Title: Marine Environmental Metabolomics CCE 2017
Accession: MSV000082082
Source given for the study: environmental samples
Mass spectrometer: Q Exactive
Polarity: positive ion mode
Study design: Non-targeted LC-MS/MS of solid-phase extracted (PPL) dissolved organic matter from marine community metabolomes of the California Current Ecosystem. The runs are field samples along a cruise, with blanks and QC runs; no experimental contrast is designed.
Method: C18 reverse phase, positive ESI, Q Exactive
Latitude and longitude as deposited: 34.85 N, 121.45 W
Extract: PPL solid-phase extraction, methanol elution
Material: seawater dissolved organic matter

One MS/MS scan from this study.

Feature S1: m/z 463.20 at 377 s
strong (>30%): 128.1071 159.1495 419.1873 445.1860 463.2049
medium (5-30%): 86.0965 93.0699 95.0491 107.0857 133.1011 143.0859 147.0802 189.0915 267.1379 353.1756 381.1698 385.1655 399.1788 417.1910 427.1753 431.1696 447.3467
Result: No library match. Formula: undetermined. Fragments with one fitting formula: 159.1495 C8H19N2O+, 143.0859 C11H11+, 133.1011 C10H13+, 128.1071 C7H14NO+, 107.0857 C8H11+, 95.0491 C6H7O+, 93.0699 C7H9+, 86.0965 C5H12N+.
